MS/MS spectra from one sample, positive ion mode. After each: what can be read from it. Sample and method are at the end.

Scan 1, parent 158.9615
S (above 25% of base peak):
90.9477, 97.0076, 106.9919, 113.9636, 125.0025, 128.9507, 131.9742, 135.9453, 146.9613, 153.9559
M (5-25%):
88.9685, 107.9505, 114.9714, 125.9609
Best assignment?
Reads as inorganic or metal-containing ion. Elutes at 1.8 min.

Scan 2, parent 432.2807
S (above 25% of base peak):
89.0597 [C4H9O2+], 133.0858 [C6H13O3+]
M (5-25%):
87.0448 [C4H7O2+], 90.0637, 134.0908, 177.1121 [C8H17O4+], 415.2544 [C18H39O10+ (NH3 lost)]
W (below 5%):
79.8929, 178.1173, 239.1521, 327.2069, 371.2297, 416.2613
What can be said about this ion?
Likely Nonaethylene glycol, OCCOCCOCCOCCOCCOCCOCCOCCOCCO (C18H38O10, [M+NH4]+). Likely class: Organooxygen compounds. Elutes at 2.1 min.
Ranked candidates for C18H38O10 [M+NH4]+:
- Nonaethylene glycol, OCCOCCOCCOCCOCCOCCOCCOCCOCCO 0.88
- other 0.12

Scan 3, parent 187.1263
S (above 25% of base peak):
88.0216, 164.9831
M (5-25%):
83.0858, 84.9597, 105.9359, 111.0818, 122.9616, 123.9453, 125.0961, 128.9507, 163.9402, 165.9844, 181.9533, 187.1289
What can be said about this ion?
Best ion formula, uncertain: C9H19N2S+. This spectrum alone may not be enough to confirm it. Much of the strong signal is not assigned to this ion. Elutes at 2.1 min.

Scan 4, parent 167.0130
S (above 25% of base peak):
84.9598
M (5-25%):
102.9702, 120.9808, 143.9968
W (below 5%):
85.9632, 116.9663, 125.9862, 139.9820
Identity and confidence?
Reads as inorganic or metal-containing ion. Elutes at 1.8 min.

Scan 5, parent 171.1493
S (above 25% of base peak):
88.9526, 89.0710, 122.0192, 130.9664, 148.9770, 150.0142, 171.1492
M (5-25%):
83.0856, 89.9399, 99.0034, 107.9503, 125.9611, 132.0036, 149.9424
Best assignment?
Best ion formula, uncertain: C9H19N2O+. May be an in-source fragment. Much of the strong signal is not assigned to this ion. Elutes at 2.0 min.

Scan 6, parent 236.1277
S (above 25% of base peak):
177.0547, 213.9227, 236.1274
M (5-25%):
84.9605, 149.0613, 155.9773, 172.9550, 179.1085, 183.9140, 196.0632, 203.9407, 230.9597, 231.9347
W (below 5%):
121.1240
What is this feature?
Best ion formula, uncertain: C13H18NO3+. This scan alone may not settle the call. Elutes at 1.5 min.

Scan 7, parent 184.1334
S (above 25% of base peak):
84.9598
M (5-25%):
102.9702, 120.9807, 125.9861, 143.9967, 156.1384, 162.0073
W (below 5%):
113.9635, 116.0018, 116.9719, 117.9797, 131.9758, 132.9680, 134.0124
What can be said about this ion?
Composition C10H18NO2+; not identified further. Another ion of the same compound would help confirm this. Much of the strong signal is not assigned to this ion. Elutes at 1.9 min.

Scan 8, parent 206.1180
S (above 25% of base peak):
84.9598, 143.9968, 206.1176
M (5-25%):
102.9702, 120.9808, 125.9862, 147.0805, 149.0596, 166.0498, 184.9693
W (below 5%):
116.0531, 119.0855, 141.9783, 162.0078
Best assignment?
Likely calcium adduct ion: CaC6H20N3O2+. Elutes at 1.6 min.

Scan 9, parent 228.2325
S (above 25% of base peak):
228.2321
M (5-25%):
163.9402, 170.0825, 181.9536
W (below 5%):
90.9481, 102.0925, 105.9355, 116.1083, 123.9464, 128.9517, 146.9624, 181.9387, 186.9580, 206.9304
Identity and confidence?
Reads as inorganic or metal-containing ion. Elutes at 2.1 min.

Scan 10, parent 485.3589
S (above 25% of base peak):
102.0914 [C5H12NO+], 485.3594 [C26H49N2O6+ (precursor)]
M (5-25%):
90.9772, 218.8057, 261.7750, 296.0367, 296.1863 [C16H26NO4+], 302.1992, 308.2059 [C14H30NO6+], 371.4299, 465.1199
What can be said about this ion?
[M+H]+ of C26H48N2O6; best candidate, uncertain: CC1(C)CC(OC(=O)CCC(=O)OC2CC(C)(C)N(CCO)C(C)(C)C2)CC(C)(C)N1CCO. This scan alone may not settle the call. Elutes at 1.6 min.
Ranked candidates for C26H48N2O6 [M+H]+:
- CC1(C)CC(OC(=O)CCC(=O)OC2CC(C)(C)N(CCO)C(C)(C)C2)CC(C)(C)N1CCO 0.67
- CCON1C(C)(C)CC(OC(=O)CCC(=O)OC2CC(C)(C)N(OCC)C(C)(C)C2)CC1(C)C 0.04
- other 0.29

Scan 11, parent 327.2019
S (above 25% of base peak):
89.0598 [C4H9O2+], 103.0401, 133.0856 [C6H13O3+]
M (5-25%):
177.1138, 203.8556, 228.2366, 237.0710, 266.1815
Identity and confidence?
[M+H]+ of C14H30O8; best candidate, uncertain: heptaethylene glycol, OCCOCCOCCOCCOCCOCCOCCO. Another ion of the same compound would help confirm this. Elutes at 1.8 min.

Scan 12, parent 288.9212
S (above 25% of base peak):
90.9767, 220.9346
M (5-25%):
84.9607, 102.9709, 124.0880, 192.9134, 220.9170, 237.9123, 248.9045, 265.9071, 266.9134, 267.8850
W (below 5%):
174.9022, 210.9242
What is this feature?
Reads as inorganic or metal-containing ion. Elutes at 2.0 min.

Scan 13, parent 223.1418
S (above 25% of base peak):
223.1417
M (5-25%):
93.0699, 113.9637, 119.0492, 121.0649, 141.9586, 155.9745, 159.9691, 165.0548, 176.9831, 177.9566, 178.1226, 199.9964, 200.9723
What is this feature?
Composition C10H20N2NaO2+; not identified further. Another ion of the same compound would help confirm this. Elutes at 1.9 min.

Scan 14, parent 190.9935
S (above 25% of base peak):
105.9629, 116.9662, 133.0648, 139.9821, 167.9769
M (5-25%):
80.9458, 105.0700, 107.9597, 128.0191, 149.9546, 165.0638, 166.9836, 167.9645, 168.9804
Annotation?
Reads as inorganic or metal-containing ion. Elutes at 1.7 min.

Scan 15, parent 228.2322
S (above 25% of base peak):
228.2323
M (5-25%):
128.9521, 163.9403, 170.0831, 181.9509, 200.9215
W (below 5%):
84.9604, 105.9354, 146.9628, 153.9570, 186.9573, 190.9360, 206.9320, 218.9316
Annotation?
Reads as inorganic or metal-containing ion. Elutes at 1.6 min.

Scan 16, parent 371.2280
S (above 25% of base peak):
89.0606 [C4H9O2+], 133.0859 [C6H13O3+]
M (5-25%):
103.0401, 177.1149
W (below 5%):
87.0447, 90.0638, 124.0880, 131.0714, 140.0701
Best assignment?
[M+H]+ of C16H34O9; best candidate, uncertain: Octaethylene glycol, OCCOCCOCCOCCOCCOCCOCCOCCO. Another ion of the same compound would help confirm this. Elutes at 2.0 min.

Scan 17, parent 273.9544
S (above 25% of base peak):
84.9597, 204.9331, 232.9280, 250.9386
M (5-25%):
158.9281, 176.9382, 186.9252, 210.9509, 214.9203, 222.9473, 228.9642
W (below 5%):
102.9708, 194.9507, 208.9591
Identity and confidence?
Reads as inorganic or metal-containing ion. Elutes at 1.9 min.

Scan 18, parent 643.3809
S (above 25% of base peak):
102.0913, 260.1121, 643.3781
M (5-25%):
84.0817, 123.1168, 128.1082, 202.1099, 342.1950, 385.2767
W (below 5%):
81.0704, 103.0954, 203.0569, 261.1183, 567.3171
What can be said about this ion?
No confident formula. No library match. Elutes at 2.0 min.

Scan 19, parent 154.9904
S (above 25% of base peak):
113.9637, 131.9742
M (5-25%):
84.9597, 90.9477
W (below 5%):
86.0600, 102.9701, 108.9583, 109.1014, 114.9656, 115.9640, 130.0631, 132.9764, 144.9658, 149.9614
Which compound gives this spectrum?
Reads as inorganic or metal-containing ion. Elutes at 1.7 min.

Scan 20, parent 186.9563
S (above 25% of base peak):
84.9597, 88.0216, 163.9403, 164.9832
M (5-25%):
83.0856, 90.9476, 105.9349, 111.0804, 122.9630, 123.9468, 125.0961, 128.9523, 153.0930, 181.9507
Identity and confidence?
Reads as inorganic or metal-containing ion. Elutes at 2.1 min.

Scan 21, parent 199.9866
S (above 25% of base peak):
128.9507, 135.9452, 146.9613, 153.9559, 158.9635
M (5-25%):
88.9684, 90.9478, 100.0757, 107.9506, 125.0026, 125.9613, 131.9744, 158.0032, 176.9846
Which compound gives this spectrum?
Reads as inorganic or metal-containing ion. Elutes at 2.1 min.

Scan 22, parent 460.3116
S (above 25% of base peak):
89.0597 [C4H9O2+], 133.0876, 177.1143 [C11H15NO+•], 415.2612
M (5-25%):
108.9347, 173.7878, 216.8233, 249.2893, 307.6983, 324.8985, 367.4139, 416.2635
What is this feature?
Composition C20H46NO10+; not identified further. Likely class: Organooxygen compounds. This scan alone may not settle the call. Elutes at 2.1 min.

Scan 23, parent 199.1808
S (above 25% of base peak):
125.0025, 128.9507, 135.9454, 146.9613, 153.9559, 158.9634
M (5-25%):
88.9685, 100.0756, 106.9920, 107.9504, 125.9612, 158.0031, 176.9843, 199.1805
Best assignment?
Best ion formula, uncertain: C11H23N2O+. This spectrum alone may not be enough to confirm it. Much of the strong signal is not assigned to this ion. Elutes at 1.8 min.

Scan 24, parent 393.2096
S (above 25% of base peak):
393.2094 [C16H34NaO9+ (precursor)]
M (5-25%):
149.0235 [C8H5O3+], 150.0288
W (below 5%):
76.0075, 198.1275, 232.9313, 233.8838, 237.1173, 309.9873
What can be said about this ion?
Likely Octaethylene glycol, OCCOCCOCCOCCOCCOCCOCCOCCO (C16H34O9, [M+Na]+). Likely class: Organooxygen compounds. Another ion of the same compound would help confirm this. Elutes at 2.0 min.

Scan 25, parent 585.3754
S (above 25% of base peak):
102.0914 [C5H12NO+], 202.1073 [C9H16NO4+], 585.3740 [C30H53N2O9+ (precursor)]
M (5-25%):
84.0808 [C5H10N+], 123.1168 [C9H15+], 284.1903, 385.2758
W (below 5%):
81.0708, 103.0953, 145.0515, 184.1717, 402.2173, 427.9949, 485.3646
Identity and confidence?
Best ion formula, uncertain: C30H53N2O9+. Elutes at 1.9 min.
Ranked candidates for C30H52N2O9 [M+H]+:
- CC1(C)CC(OC(=O)CCC(=O)OC2CC(C)(C)N(CCOC(=O)CCC(=O)O)C(C)(C)C2)CC(C)(C)N1CCO (in silico) 0.10
- other 0.90

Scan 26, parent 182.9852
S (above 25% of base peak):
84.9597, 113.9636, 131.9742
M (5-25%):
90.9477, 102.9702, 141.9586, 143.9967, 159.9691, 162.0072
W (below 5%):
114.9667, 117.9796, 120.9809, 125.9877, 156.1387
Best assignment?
Reads as inorganic or metal-containing ion. Elutes at 1.9 min.

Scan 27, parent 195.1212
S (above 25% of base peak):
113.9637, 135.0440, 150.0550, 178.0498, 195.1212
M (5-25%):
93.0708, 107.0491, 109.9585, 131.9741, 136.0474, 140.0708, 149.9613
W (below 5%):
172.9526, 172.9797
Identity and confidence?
Composition C11H16NO2+; not identified further. The selected precursor is its M+1 isotope peak. Elutes at 1.8 min.

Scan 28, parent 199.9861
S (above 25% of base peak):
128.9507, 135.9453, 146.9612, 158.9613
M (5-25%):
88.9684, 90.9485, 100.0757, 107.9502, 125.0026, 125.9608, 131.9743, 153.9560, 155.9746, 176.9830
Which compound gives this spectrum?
Reads as inorganic or metal-containing ion. Elutes at 1.7 min.

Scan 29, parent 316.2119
S (above 25% of base peak):
102.0914 [C5H12NO+], 316.2114 [C16H30NO5+ (precursor)]
M (5-25%):
84.9601, 103.0954, 123.1177 [C9H15+], 204.9352, 232.9313, 250.9414, 291.2184
W (below 5%):
104.0607, 119.0955, 165.1158, 216.1032, 223.9585
Identity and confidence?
Ion C16H30NO5+, likely [M+H]+ of C16H29NO5; structure open. This scan alone may not settle the call. Elutes at 1.8 min.
Ranked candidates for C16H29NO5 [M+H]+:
- COC(=O)CCC(=O)OCCN1C(C)(C)CC(O)CC1(C)C 0.09
- CC1(C)CC(OC(=O)CCCC(=O)O)CC(C)(C)N1CCO (in silico) 0.03
- other 0.88

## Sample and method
Organism: Zea mays with Bacillus subtilis
MS platform: Q-Exactive
Preparation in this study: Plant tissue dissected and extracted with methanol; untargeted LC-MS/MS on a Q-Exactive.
Treatment: Bacillus subtilis inoculation
Extract: methanol
Material: corn plant tissue
Dataset: Corn-Bacillus Interaction V
MassIVE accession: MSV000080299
